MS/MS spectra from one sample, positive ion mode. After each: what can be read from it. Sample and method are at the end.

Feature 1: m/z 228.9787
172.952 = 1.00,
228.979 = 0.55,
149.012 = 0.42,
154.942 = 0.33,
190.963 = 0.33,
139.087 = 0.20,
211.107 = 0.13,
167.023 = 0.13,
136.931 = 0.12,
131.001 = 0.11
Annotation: Neutral losses: HPO3 to 149.012, H3PO4 to 131.001. Retention 18 s.

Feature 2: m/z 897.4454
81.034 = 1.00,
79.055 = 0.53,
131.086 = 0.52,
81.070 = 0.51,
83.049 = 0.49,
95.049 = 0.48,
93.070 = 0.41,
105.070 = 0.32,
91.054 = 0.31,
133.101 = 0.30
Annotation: Fragments with one fitting formula: 131.086 C10H11+, 105.070 C8H9+, 95.049 C6H7O+, 93.070 C7H9+, 91.054 C7H7+, 83.049 C5H7O+, 81.070 C6H9+, 81.034 C5H5O+, 79.055 C6H7+. Often a marker: 91.054 (benzyl or tropylium); isomers are possible. Retention 181 s.

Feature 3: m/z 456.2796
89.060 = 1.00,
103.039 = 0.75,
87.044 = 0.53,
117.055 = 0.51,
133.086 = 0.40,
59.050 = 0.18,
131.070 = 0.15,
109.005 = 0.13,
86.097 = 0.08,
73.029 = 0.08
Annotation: Tentative composition C20H42NO10+. Another ion of the same compound would help confirm this. Retention 181 s.
Peak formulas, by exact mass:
131.070: C6H11O3+
117.055: C5H9O3+
103.039: C4H7O3+
89.060: C4H9O2+
87.044: C4H7O2+
86.097: C5H12N+
73.029: C3H5O2+
59.050: C3H7O+

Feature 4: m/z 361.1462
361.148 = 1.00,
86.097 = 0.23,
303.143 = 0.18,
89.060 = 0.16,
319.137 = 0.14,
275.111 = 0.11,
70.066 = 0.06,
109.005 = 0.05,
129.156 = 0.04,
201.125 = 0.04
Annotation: Fragments with one fitting formula: 89.060 C4H9O2+, 86.097 C5H12N+, 70.066 C4H8N+. Often a marker: 89.060 (polyethylene glycol unit), 86.097 (leucine or isoleucine immonium), 70.066 (proline immonium); isomers are possible. Retention 163 s.

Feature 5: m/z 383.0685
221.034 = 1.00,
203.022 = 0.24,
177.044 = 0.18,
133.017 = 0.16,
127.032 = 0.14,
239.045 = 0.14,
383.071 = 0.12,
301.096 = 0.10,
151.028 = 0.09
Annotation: No confident match or formula. Retention 25 s.

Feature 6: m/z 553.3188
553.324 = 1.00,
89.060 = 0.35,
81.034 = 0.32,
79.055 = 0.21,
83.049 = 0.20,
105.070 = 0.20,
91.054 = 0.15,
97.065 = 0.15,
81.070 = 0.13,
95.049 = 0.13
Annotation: Formula candidates: C30H49O7S+ 0.76. Top candidate: [M+H]+ of C30H48O7S. If C30H49O7S+: assigned ions: 105.070 C8H9+, 97.065 C6H9O+, 95.049 C6H7O+, 91.054 C7H7+, 83.049 C5H7O+, 81.070 C6H9+, 81.034 C5H5O+, 79.055 C6H7+. Retention 197 s.

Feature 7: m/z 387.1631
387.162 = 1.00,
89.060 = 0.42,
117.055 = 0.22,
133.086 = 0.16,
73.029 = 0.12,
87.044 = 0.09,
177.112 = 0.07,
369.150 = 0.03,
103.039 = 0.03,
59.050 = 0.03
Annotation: Fragments with one fitting formula: 117.055 C5H9O3+, 103.039 C4H7O3+, 89.060 C4H9O2+, 87.044 C4H7O2+, 73.029 C3H5O2+, 59.050 C3H7O+. Often a marker: 89.060 (polyethylene glycol unit); isomers are possible. Formula candidates: C16H28NaO9+ 0.37. Retention 210 s.

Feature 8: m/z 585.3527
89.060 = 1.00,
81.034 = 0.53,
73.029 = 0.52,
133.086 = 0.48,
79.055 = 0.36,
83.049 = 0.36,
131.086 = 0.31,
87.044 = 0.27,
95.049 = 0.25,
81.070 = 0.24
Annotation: Tentative composition C33H49N2O7+. Retention 276 s.
Chance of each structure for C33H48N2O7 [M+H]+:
0.12 palmerolide A, CC(C)=CC(=O)NC=CC(C)=CC(C)C1CC(C)=CC=CCCC(OC(N)=O)C(O)C=CC(O)CCCC=CC(=O)O1
0.05 Palmerolide C, CC(C)=CC(=O)NC=CC(C)=CC(C)C1CC(C)=CC=CCCCC(OC(N)=O)C(O)C(O)C=CCCC=CC(=O)O1
0.04 Palmerolide F, C=C(C)CC(=O)NC=CC(C)=CC(C)C1CC(C)=CC=CCCC(OC(N)=O)C(O)C=CC(O)CCCC=CC(=O)O1
0.79 not listed
Peak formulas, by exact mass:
131.086: C10H11+
95.049: C6H7O+
87.044: C4H7O2+
83.049: C5H7O+
81.070: C6H9+
81.034: C5H5O+
79.055: C6H7+
73.029: C3H5O2+

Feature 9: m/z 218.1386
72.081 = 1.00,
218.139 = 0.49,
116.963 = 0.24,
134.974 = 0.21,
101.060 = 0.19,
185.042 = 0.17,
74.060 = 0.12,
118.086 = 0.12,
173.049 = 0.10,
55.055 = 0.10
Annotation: The ion is C10H20NO4+. A better scan would help confirm this. Retention 25 s.
Peak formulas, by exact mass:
218.139: precursor
118.086: C5H12NO2+ (C5H8O2 lost)
101.060: C5H9O2+ (C5H11NO2 lost)
74.060: C3H8NO+ (C7H12O3 lost)
72.081: C4H10N+ (C6H10O4 lost)
55.055: C4H7+ (C6H13NO4 lost)

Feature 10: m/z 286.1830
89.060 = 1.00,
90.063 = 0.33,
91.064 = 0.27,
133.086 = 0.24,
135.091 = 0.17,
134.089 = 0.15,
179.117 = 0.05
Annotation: Fragments with one fitting formula: 89.060 C4H9O2+. Often a marker: 89.060 (polyethylene glycol unit); isomers are possible. Retention 104 s.

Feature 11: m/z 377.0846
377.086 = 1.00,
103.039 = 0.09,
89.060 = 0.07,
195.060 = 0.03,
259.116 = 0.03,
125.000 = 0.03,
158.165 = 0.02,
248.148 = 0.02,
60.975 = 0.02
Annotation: Fragments with one fitting formula: 158.165 C8H20N3+, 103.039 C4H7O3+, 89.060 C4H9O2+. Often a marker: 89.060 (polyethylene glycol unit); isomers are possible. Retention 35 s.

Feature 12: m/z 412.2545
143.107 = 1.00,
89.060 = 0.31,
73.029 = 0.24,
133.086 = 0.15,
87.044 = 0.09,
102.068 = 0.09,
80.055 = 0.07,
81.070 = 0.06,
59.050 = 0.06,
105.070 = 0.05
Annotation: Tentative composition C18H38NO9+. Another ion of the same compound would help confirm this. Retention 268 s.
Peak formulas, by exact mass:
143.107: C8H15O2+
105.070: C8H9+
89.060: C4H9O2+
87.044: C4H7O2+
81.070: C6H9+
73.029: C3H5O2+
59.050: C3H7O+

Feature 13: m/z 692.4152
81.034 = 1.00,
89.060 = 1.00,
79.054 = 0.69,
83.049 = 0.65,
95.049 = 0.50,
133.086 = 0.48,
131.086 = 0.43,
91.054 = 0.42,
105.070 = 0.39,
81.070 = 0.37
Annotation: Fragments with one fitting formula: 131.086 C10H11+, 105.070 C8H9+, 95.049 C6H7O+, 91.054 C7H7+, 89.060 C4H9O2+, 83.049 C5H7O+, 81.070 C6H9+, 81.034 C5H5O+, 79.054 C6H7+. Often a marker: 91.054 (benzyl or tropylium), 89.060 (polyethylene glycol unit); isomers are possible. Retention 259 s.

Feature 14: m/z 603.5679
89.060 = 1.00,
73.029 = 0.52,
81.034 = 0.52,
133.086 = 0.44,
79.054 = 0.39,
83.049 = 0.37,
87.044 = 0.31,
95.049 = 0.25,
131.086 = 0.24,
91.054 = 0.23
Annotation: Fragments with one fitting formula: 131.086 C10H11+, 95.049 C6H7O+, 91.054 C7H7+, 89.060 C4H9O2+, 87.044 C4H7O2+, 83.049 C5H7O+, 81.034 C5H5O+, 79.054 C6H7+, 73.029 C3H5O2+. Often a marker: 91.054 (benzyl or tropylium), 89.060 (polyethylene glycol unit); isomers are possible. Retention 265 s.

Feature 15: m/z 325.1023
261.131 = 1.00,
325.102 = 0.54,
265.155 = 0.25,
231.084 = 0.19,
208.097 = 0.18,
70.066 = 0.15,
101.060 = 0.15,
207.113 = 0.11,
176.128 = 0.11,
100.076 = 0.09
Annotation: Fragments with one fitting formula: 101.060 C5H9O2+, 100.076 C5H10NO+, 70.066 C4H8N+. Often a marker: 70.066 (proline immonium); isomers are possible. Retention 28 s.

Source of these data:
Organism or sample type: Homo sapiens
Mass spectrometer: Q Exactive
Material: feces
Extract: 100% water
Method: C18 RP-UHPLC Q Exactive positive
Swab type: S1
Dataset: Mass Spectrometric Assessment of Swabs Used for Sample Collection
